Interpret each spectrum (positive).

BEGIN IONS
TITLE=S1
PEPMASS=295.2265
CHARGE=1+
67.0547 8 C5H7+
81.0703 9 C6H9+
93.0701 7 C7H9+
95.0858 7 C7H11+
121.1012 7 C9H13+
133.1007 7 C10H13+
135.1165 8 C10H15+
151.1114 24 C10H15O+
161.1319 7 C12H17+
179.1428 9 C12H19O+
231.2101 7 C17H27+ (CH2O2 + H2O lost)
259.2048 8 C18H27O+ (2 H2O lost)
277.2155 100 C18H29O2+ (H2O lost)
295.2252 19 C18H31O3+ (precursor)
END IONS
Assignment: Ion C18H31O3+, likely [M+H]+ of C18H30O3; structure open. Likely class: Fatty Acyls. Eluted at 20.9 min.

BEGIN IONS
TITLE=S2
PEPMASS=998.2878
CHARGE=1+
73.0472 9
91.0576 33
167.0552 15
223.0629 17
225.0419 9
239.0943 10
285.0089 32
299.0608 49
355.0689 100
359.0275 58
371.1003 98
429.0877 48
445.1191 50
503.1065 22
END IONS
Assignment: Reads as siloxane background ion. Eluted at 20.4 min.

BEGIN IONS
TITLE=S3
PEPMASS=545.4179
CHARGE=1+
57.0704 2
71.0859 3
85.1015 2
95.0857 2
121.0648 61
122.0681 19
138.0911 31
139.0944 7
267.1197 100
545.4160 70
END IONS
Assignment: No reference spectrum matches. Formula: undetermined. Low-mass fragments fit 138.0911 C8H12NO+, 121.0648 C8H9O+. Eluted at 20.8 min.

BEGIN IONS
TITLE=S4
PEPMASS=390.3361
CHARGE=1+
57.0704 2
68.0155 1
71.0860 2
85.1013 1
121.0647 37 C8H9O+
152.1066 44 C9H14NO+
270.2781 2 C17H36NO+
349.2552 1
373.2316 1
390.3356 100 C25H44NO2+ (precursor)
END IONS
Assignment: [M+H]+ of C25H43NO2; a weak lead is N-[2-(4-hydroxyphenyl)ethyl]-N-methylhexadecanamide, CCCCCCCCCCCCCCCC(=O)N(C)CCc1ccc(O)cc1 or something close to it. Likely class: Phenols. Eluted at 20.0 min.
Candidates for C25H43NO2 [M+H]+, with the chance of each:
- 0.42 N-[2-(4-hydroxyphenyl)ethyl]-N-methylhexadecanamide, CCCCCCCCCCCCCCCC(=O)N(C)CCc1ccc(O)cc1
- 0.58 something else

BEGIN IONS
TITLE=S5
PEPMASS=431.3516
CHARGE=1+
57.0705 11 C4H9+
71.0860 10 C5H11+
81.0705 5 C6H9+
83.0860 4 C6H11+
85.1015 6 C6H13+
97.1013 4 C7H13+
151.0753 8 C9H11O2+
165.0902 4 C10H13O2+
167.0699 52 C9H11O3+
179.0704 4 C10H11O3+
193.0850 6 C11H13O3+
207.1010 9 C12H15O3+
221.1171 5 C13H17O3+
431.3515 100 C28H47O3+ (precursor)
END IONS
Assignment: Ion C28H47O3+, likely [M+H]+ of C28H46O3; structure open. Likely class: Prenol lipids. Eluted at 20.4 min.
Candidates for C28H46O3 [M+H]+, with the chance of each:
- 0.25 CC(=CCC1=C(O)C(C)=C(C)C(=O)C1=O)CCCC(C)CCCC(C)CCCC(C)C
- 0.19 CC1=C(C)C2=C(CCC(C)(CCCC(C)CCCC(C)CCCC(C)C)O2)C(=O)C1=O
- 0.03 2-hexadecyl-2,7,8-trimethyl-3,4-dihydrochromene-5,6-dione, CCCCCCCCCCCCCCCCC1(C)CCC2=C(O1)C(C)=C(C)C(=O)C2=O
- 0.53 something else

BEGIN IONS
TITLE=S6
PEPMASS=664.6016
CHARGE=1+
81.0703 99 C6H9+
95.0858 92 C7H11+
107.0856 53 C8H11+
109.1012 81 C8H13+
121.1011 54 C9H13+
123.1168 50 C9H15+
135.1166 57 C10H15+
147.1161 34 C11H15+
149.1320 53 C11H17+
163.1475 31 C12H19+
495.2670 35
496.2691 100
552.3318 39
608.3948 48
END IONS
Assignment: Ion C45H78NO2+, likely [M+NH4]+ of C45H74O2; structure open. Likely class: Prenol lipids. Eluted at 20.4 min.
Candidates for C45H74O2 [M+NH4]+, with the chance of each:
- 0.05 CC(C)=CCCC(C)=CCCC(C)=CCCC(C)C(=O)CCC(C)=CCCC(C)=CCCC(C)=CCCC(C)=CCCC(C)=CCO
- 0.04 CC(=CCCC(C)=CCCC(C)=CCCC(C)=CCCC(C)=CCCC(C)=CCCC(C)=CCCC(C)=CCO)CC=CC(C)(C)O
- 0.04 CC(C)=CCCC(C)=CCCC(C)=CCCC(C)=CCCC(C)=CCCC(C)=CCCC(C)=CCCC(C)=CCCC1(C)OC1CO
- 0.04 CC(C)=CCCC(C)=CCCC(C)=CCCC(C)=CCCC(C)=CCCC1(C)OC1CCC(C)=CCCC(C)=CCCC(C)=CCO
- 0.83 something else

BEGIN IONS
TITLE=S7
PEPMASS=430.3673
81.0701 28 C6H9+
93.0700 32 C7H9+
95.0856 48 C7H11+
109.1011 44 C8H13+
121.0645 78 C8H9O+
121.1011 65 C9H13+
135.1165 30 C10H15+
175.1479 43 C13H19+
177.1628 32 C13H21+
199.1472 27 C15H19+
201.1629 56 C15H21+
413.3398 34 C28H45O2+ (NH3 lost)
415.1901 64
430.3693 100 C28H48NO2+ (precursor)
END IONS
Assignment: Tentative composition C28H48NO2+. Eluted at 20.6 min.

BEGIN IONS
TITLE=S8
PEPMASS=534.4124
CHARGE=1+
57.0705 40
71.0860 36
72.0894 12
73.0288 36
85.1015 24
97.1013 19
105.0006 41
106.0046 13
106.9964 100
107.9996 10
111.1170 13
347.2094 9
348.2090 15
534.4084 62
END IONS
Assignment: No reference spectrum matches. Formula: undetermined. Low-mass fragments fit 111.1170 C8H15+, 97.1013 C7H13+, 85.1015 C6H13+. Eluted at 20.3 min.

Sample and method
Source: Solanum swartzianum
MS platform: Q Exactive Plus
Preparation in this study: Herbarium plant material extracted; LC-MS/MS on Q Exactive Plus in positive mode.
Material: herbarium plant specimen
Method: positive mode, Q Exactive Plus
Project: RFA Herbarium Solanum samples 2018
Repository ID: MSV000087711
